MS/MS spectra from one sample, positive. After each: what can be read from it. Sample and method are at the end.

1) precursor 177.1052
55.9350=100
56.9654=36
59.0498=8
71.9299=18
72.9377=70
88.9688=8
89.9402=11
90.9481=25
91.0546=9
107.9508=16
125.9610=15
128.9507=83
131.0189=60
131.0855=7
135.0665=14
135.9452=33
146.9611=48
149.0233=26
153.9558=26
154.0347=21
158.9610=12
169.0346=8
Fragments with one fitting formula: 59.0498 C3H7O+. Observed at 250 s.

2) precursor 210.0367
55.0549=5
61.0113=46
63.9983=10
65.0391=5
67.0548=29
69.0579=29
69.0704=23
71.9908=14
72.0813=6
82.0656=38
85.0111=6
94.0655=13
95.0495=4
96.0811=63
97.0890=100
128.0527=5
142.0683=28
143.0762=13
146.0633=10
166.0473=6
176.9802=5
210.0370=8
Ion formula C7H9NNaO5+; adduct and structure open. Another ion of the same compound would help confirm this. Some main peaks are unassigned, so the spectrum may be mixed. Observed at 252 s.

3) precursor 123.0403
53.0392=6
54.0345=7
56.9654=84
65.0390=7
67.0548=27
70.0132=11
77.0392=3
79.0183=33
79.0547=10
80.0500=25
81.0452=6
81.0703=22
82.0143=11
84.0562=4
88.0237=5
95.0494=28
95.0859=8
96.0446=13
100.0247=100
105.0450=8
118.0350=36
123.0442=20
Reads as magnesium adduct ion (MgC4H7N2O+). Observed at 257 s.

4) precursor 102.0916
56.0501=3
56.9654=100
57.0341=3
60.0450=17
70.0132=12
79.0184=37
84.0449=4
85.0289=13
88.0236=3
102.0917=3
Tentative composition C5H12NO+. Another ion of the same compound would help confirm this. Some main peaks are unassigned, so the spectrum may be mixed. Observed at 249 s.

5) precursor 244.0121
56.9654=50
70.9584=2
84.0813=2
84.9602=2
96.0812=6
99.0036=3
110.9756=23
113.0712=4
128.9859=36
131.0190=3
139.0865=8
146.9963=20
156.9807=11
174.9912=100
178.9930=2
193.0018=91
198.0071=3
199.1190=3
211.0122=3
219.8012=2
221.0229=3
Reads as calcium adduct ion (CaC7H10NO6+). Observed at 254 s.

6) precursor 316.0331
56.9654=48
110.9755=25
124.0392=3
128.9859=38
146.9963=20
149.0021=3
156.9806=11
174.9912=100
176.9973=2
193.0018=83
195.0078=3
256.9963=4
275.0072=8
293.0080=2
Reads as calcium adduct ion (CaC10H14NO8+). Observed at 253 s.

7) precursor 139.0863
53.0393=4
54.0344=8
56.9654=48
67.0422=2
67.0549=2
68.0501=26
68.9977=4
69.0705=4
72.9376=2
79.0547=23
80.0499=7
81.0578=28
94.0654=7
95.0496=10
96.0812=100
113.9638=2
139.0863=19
C7H11N2O+; most likely C7H10N2O as [M+H]+. No structure assigned. Observed at 255 s.
Peak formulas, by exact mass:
139.0863 C7H11N2O+ (precursor)
96.0812 C6H10N+ (loss of HNCO)
95.0496 C6H7O+ (loss of CH4N2)
94.0654 C6H8N+ (loss of CH3NO)
80.0499 C5H6N+ (loss of C2H5NO)
79.0547 C6H7+ (loss of CH4N2O)
69.0705 C5H9+ (loss of C2H2N2O)
68.0501 C4H6N+ (loss of C3H5NO)
54.0344 C3H4N+ (loss of C4H7NO)
53.0393 C4H5+ (loss of C3H6N2O)

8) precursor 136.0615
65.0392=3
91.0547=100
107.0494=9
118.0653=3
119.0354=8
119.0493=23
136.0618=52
Ion formula C5H6N5+; adduct and structure open. Some main peaks are unassigned, so the spectrum may be mixed. Observed at 248 s.

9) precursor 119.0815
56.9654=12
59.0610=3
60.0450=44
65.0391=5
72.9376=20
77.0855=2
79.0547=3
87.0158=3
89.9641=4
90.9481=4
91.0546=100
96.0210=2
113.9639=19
Tentative composition C4H11N2O2+. Some main peaks are unassigned, so the spectrum may be mixed. Observed at 257 s.

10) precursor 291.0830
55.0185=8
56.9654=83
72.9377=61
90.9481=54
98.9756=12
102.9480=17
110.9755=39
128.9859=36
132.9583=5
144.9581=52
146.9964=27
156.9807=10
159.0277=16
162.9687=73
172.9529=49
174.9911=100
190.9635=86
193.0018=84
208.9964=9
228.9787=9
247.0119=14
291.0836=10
Reads as calcium adduct ion (CaC7H20N2O6Na+). Observed at 252 s.

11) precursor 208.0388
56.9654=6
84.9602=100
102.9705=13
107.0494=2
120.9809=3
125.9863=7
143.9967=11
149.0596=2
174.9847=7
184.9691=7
Reads as inorganic or metal-containing ion. Observed at 256 s.

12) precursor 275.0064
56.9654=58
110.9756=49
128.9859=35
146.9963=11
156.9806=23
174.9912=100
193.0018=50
Reads as metal adduct ion. Observed at 252 s.

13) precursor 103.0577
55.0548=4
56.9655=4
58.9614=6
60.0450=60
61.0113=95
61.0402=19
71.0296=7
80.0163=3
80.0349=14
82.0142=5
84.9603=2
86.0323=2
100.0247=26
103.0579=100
Tentative composition C5H11S+. The call may need more than this one scan. Observed at 256 s.

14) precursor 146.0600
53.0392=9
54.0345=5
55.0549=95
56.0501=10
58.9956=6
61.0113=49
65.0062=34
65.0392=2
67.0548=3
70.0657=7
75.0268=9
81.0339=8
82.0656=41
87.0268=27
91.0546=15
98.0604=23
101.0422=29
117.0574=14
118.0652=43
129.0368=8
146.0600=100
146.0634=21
Tentative composition C9H8NO+. Observed at 256 s.

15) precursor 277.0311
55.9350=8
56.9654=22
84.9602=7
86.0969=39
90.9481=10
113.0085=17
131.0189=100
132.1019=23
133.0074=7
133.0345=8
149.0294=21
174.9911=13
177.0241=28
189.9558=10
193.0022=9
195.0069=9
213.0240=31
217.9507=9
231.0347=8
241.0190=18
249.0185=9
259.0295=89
No annotation. Observed at 250 s.

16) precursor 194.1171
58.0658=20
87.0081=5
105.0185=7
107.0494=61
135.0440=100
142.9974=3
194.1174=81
[M]+ of C11H16NO2; a weak lead is (4-carboxyphenyl)methyl-trimethylazanium, C[N+](C)(C)Cc1ccc(C(=O)O)cc1 or something close to it. Observed at 250 s.
Ranked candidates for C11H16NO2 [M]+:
(4-carboxyphenyl)methyl-trimethylazanium, C[N+](C)(C)Cc1ccc(C(=O)O)cc1 (0.48)
(3-carboxyphenyl)methyl-trimethylazanium, C[N+](C)(C)Cc1cccc(C(=O)O)c1 (0.06)
none of these (0.46)
Peak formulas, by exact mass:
194.1174 C11H16NO2+ (precursor)
135.0440 C8H7O2+ (loss of C3H9N)
107.0494 C7H7O+ (loss of C4H9NO)
58.0658 C3H8N+

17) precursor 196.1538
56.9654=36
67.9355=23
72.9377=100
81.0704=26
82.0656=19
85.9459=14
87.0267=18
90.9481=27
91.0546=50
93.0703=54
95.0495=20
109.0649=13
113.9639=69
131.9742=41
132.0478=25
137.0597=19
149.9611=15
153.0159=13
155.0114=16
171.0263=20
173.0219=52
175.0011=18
No confident match or formula. Observed at 256 s.

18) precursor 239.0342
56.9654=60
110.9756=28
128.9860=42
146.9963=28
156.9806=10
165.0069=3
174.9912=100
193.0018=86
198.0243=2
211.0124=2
Reads as calcium adduct ion (CaC8H11N2O4+). Observed at 251 s.

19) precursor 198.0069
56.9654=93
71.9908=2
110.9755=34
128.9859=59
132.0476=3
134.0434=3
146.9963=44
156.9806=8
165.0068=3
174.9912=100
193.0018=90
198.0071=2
Reads as calcium adduct ion (CaC6H8NO4+). Observed at 250 s.

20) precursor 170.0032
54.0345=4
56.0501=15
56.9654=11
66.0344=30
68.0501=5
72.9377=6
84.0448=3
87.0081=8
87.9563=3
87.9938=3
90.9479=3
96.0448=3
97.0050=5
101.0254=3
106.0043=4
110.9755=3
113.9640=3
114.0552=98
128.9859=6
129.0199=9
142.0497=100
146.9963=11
Fragments with one fitting formula: 66.0344 C4H4N+. Observed at 251 s.

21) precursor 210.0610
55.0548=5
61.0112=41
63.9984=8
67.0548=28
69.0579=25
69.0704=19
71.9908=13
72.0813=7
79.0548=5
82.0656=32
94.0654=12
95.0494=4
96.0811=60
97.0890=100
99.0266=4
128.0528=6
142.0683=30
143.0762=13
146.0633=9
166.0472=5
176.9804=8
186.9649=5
Tentative formulas, best first: C7H16NO2S2+ (91% of fragment height). The first would be C7H15NO2S2 as [M+H]+. Assuming C7H16NO2S2+: assigned ions: 146.0633 C6H12NOS+, 142.0683 C7H12NS+, 128.0528 C6H10NS+, 99.0266 C5H7S+, 96.0811 C6H10N+, 95.0494 C6H7O+, 94.0654 C6H8N+, 82.0656 C5H8N+, 79.0548 C6H7+, 72.0813 C4H10N+, 71.9908 C2H2NS+, 69.0704 C5H9+, 67.0548 C5H7+, 61.0112 C2H5S+, 55.0548 C4H7+. Observed at 253 s.

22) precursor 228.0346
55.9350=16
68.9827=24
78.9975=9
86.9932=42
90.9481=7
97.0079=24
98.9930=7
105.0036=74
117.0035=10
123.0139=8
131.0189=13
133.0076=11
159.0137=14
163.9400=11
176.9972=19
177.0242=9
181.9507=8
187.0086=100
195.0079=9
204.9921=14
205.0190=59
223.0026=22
Not annotated. Observed at 254 s.

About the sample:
Organism or sample type: Arabidopsis thaliana
Instrument: Q Exactive
Extract: methanol-water (1:1)
Genotype: sulfotransferase 2a mutant
Method: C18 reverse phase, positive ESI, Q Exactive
Setting: far-red enriched light
Treatment: wounding
Material: leaves
Time: 0 h after wounding
Data set: Athaliana WT mutant 0-6h positive mode
Accession: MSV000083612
